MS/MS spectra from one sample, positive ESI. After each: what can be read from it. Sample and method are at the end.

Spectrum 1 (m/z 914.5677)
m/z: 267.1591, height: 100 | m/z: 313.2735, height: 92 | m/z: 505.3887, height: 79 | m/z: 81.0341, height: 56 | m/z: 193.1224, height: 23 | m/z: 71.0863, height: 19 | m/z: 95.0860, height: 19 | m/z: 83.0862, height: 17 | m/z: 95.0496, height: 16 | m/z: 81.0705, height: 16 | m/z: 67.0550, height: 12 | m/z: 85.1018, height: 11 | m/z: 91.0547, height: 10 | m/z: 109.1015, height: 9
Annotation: Fragments with one fitting formula: 109.1015 C8H13+, 95.0860 C7H11+, 95.0496 C6H7O+, 91.0547 C7H7+. Collision energy 27.5.

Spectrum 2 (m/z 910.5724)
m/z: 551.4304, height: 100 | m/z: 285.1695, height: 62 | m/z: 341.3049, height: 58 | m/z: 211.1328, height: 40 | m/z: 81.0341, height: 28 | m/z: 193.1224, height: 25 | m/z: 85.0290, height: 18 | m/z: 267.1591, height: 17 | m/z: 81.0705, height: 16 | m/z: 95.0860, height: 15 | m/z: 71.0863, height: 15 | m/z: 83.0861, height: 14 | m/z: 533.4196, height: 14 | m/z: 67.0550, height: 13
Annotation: Ion C45H84NO17+, likely [M+NH4]+ of C45H80O17; structure open. Collision energy 27.5.
Peak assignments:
  67.0550 C5H7+
  71.0863 C5H11+
  81.0341 C5H5O+
  81.0705 C6H9+
  83.0861 C6H11+
  85.0290 C4H5O2+
  95.0860 C7H11+
  193.1224 C12H17O2+
  211.1328 C12H19O3+
  267.1591 C15H23O4+
  285.1695 C15H25O5+
  341.3049 C21H41O3+
  533.4196 C33H57O5+
  551.4304 C33H59O6+

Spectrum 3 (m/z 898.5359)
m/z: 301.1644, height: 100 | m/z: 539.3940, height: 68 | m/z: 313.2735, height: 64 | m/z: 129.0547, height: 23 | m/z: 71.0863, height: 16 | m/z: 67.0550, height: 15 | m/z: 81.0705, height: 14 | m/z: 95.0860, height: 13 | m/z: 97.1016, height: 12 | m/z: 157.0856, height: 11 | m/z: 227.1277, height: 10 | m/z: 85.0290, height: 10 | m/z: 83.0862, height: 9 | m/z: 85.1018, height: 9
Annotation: Ion C43H80NO18+, likely [M+NH4]+ of C43H76O18; structure open. Collision energy 27.5.
Peak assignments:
  67.0550 C5H7+
  71.0863 C5H11+
  81.0705 C6H9+
  83.0862 C6H11+
  85.0290 C4H5O2+
  85.1018 C6H13+
  95.0860 C7H11+
  97.1016 C7H13+
  129.0547 C6H9O3+
  157.0856 C8H13O3+
  227.1277 C12H19O4+
  301.1644 C15H25O6+
  313.2735 C19H37O3+
  539.3940 C31H55O7+

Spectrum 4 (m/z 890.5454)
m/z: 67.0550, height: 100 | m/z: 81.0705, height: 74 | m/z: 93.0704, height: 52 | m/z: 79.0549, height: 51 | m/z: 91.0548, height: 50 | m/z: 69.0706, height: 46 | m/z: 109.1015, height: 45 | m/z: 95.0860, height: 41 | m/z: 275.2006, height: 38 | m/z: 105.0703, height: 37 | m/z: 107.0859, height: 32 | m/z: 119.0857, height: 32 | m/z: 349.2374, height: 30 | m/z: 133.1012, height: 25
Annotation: Best ion formula, uncertain: C45H80NO16+. Collision energy 27.5.
Peak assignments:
  67.0550 C5H7+
  69.0706 C5H9+
  79.0549 C6H7+
  81.0705 C6H9+
  91.0548 C7H7+
  93.0704 C7H9+
  95.0860 C7H11+
  105.0703 C8H9+
  107.0859 C8H11+
  109.1015 C8H13+
  119.0857 C9H11+
  133.1012 C10H13+
  275.2006 C18H27O2+
  349.2374 C21H33O4+

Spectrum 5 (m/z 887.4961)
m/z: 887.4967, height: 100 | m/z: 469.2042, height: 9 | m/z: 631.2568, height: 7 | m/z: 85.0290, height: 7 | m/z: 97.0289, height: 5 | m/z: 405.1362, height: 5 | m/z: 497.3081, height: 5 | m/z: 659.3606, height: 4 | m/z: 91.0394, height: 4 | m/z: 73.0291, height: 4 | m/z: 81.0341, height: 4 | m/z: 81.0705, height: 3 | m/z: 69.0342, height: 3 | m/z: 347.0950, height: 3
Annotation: Ion C43H76NaO17+, likely [M+Na]+ of C43H76O17; structure open. Collision energy 27.5.
Peak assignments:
  69.0342 C4H5O+
  73.0291 C3H5O2+
  81.0341 C5H5O+
  81.0705 C6H9+
  85.0290 C4H5O2+
  91.0394 C3H7O3+
  97.0289 C5H5O2+
  347.0950 C12H20NaO10+
  405.1362 C15H26NaO11+
  469.2042 C21H34NaO10+
  497.3081 C25H46NaO8+
  631.2568 C27H44NaO15+
  659.3606 C31H56NaO13+
  887.4967 precursor

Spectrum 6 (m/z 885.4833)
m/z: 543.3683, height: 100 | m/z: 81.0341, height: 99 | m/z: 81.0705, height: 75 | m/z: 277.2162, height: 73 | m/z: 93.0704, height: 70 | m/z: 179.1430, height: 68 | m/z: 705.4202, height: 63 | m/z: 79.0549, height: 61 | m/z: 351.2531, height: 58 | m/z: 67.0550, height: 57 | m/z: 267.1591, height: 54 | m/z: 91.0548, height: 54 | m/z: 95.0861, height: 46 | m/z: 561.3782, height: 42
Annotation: Best ion formula, uncertain: C45H73O17+. Collision energy 27.5.
Peak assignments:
  67.0550 C5H7+
  79.0549 C6H7+
  81.0341 C5H5O+
  81.0705 C6H9+
  91.0548 C7H7+
  93.0704 C7H9+
  95.0861 C7H11+
  179.1430 C12H19O+
  267.1591 C15H23O4+
  277.2162 C18H29O2+
  351.2531 C21H35O4+
  543.3683 C33H51O6+
  561.3782 C33H53O7+
  705.4202 C39H61O11+

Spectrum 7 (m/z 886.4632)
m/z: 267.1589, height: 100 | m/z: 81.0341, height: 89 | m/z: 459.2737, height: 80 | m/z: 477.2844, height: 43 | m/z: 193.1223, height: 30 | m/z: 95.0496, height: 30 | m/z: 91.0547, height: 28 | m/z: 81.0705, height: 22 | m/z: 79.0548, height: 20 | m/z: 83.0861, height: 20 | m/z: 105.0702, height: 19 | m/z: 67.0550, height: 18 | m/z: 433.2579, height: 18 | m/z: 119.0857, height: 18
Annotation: Fragments with one fitting formula: 119.0857 C9H11+, 105.0702 C8H9+, 95.0496 C6H7O+, 91.0547 C7H7+. Commonly read as 91.0547 (benzyl or tropylium), though other structures fit. Collision energy 27.5.

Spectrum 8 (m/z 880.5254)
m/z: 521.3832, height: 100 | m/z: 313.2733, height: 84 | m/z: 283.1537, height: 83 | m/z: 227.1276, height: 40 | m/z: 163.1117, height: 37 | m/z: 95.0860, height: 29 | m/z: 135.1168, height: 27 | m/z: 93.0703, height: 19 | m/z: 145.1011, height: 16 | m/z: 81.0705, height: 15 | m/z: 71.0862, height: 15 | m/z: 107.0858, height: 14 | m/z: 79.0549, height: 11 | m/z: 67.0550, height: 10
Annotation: Ion C43H78NO17+, likely [M+NH4]+ of C43H74O17; structure open. Collision energy 27.5.
Peak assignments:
  67.0550 C5H7+
  71.0862 C5H11+
  79.0549 C6H7+
  81.0705 C6H9+
  93.0703 C7H9+
  95.0860 C7H11+
  107.0858 C8H11+
  135.1168 C10H15+
  145.1011 C11H13+
  163.1117 C11H15O+
  227.1276 C12H19O4+
  283.1537 C15H23O5+
  313.2733 C19H37O3+
  521.3832 C31H53O6+

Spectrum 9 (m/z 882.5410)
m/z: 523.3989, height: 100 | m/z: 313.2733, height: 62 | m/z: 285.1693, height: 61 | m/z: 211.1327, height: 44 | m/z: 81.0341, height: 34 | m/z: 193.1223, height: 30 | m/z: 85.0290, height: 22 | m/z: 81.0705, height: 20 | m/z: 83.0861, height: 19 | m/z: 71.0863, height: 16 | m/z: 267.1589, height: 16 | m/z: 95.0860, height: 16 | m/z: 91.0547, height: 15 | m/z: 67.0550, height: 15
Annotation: Ion C43H80NO17+, likely [M+NH4]+ of C43H76O17; structure open. Collision energy 27.5.
Peak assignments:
  67.0550 C5H7+
  71.0863 C5H11+
  81.0341 C5H5O+
  81.0705 C6H9+
  83.0861 C6H11+
  85.0290 C4H5O2+
  91.0547 C7H7+
  95.0860 C7H11+
  193.1223 C12H17O2+
  211.1327 C12H19O3+
  267.1589 C15H23O4+
  285.1693 C15H25O5+
  313.2733 C19H37O3+
  523.3989 C31H55O6+

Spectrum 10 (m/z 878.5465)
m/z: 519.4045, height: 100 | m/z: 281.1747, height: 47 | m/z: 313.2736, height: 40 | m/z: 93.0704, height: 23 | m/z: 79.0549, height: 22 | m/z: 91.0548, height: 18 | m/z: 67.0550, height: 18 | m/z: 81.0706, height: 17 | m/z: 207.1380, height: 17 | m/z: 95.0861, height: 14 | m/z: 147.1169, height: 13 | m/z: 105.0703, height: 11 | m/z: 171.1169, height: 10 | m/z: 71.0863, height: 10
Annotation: Ion C44H80NO16+, likely [M+NH4]+ of C44H76O16; structure open. Collision energy 27.5.
Peak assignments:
  67.0550 C5H7+
  71.0863 C5H11+
  79.0549 C6H7+
  81.0706 C6H9+
  91.0548 C7H7+
  93.0704 C7H9+
  95.0861 C7H11+
  105.0703 C8H9+
  147.1169 C11H15+
  171.1169 C13H15+
  207.1380 C13H19O2+
  281.1747 C16H25O4+
  313.2736 C19H37O3+
  519.4045 C32H55O5+

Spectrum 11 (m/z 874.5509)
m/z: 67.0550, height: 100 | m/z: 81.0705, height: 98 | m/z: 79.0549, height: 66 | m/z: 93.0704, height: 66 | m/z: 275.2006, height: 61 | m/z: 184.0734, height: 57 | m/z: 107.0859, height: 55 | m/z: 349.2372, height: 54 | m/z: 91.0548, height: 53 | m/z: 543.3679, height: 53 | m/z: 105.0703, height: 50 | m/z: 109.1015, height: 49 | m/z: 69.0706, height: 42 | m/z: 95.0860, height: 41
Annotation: Fragments with one fitting formula: 109.1015 C8H13+, 107.0859 C8H11+, 105.0703 C8H9+, 95.0860 C7H11+, 93.0704 C7H9+, 91.0548 C7H7+. Commonly read as 91.0548 (benzyl or tropylium), though other structures fit. Collision energy 27.5.

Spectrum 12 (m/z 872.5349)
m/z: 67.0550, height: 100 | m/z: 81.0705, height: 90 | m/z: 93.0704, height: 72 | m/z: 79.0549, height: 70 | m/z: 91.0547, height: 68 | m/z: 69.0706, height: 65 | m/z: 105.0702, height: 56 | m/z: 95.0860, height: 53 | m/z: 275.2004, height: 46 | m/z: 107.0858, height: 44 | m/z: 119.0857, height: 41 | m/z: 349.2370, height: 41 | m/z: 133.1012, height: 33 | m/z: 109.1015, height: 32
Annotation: Fragments with one fitting formula: 133.1012 C10H13+, 119.0857 C9H11+, 109.1015 C8H13+, 107.0858 C8H11+, 105.0702 C8H9+, 95.0860 C7H11+, 93.0704 C7H9+, 91.0547 C7H7+. Commonly read as 91.0547 (benzyl or tropylium), though other structures fit. Collision energy 27.5.

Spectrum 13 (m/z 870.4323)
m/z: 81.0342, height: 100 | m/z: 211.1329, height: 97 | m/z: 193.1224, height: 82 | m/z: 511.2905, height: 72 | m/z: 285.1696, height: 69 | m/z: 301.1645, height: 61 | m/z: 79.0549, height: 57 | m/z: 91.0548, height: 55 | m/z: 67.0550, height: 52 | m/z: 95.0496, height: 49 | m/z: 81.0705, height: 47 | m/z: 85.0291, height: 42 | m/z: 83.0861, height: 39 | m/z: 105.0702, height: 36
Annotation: Best ion formula, uncertain: C39H68NO20+. Collision energy 27.5.
Peak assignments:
  67.0550 C5H7+
  79.0549 C6H7+
  81.0342 C5H5O+
  81.0705 C6H9+
  83.0861 C6H11+
  85.0291 C4H5O2+
  91.0548 C7H7+
  95.0496 C6H7O+
  105.0702 C8H9+
  193.1224 C12H17O2+
  211.1329 C12H19O3+
  285.1696 C15H25O5+
  301.1645 C15H25O6+
  511.2905 C27H43O9+

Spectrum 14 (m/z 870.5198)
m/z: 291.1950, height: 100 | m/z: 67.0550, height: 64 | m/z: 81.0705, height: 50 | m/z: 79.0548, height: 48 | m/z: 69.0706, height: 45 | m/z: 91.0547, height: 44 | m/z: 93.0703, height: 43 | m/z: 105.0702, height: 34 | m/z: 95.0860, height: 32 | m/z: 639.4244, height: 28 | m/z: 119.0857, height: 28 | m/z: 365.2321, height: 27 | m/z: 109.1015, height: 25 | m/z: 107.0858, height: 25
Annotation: Fragments with one fitting formula: 119.0857 C9H11+, 109.1015 C8H13+, 107.0858 C8H11+, 105.0702 C8H9+, 95.0860 C7H11+, 93.0703 C7H9+, 91.0547 C7H7+. Commonly read as 91.0547 (benzyl or tropylium), though other structures fit. Collision energy 27.5.

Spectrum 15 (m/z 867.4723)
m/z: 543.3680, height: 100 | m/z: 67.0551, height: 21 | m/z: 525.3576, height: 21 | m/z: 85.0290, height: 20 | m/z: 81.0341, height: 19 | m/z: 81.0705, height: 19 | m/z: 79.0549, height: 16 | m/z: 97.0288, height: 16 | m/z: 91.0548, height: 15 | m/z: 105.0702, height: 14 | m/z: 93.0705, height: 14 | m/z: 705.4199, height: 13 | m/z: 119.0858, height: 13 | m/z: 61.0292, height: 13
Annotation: Best ion formula, uncertain: C45H71O16+. Collision energy 27.5.
Peak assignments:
  61.0292 C2H5O2+
  67.0551 C5H7+
  79.0549 C6H7+
  81.0341 C5H5O+
  81.0705 C6H9+
  85.0290 C4H5O2+
  91.0548 C7H7+
  93.0705 C7H9+
  97.0288 C5H5O2+
  105.0702 C8H9+
  119.0858 C9H11+
  525.3576 C33H49O5+
  543.3680 C33H51O6+
  705.4199 C39H61O11+

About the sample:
Species named by the depositors: Carya illinoinensis
MS platform: Q Exactive
Study: Reference metabolome of Carya illinoinensis, several tissues, redundant spectra removed
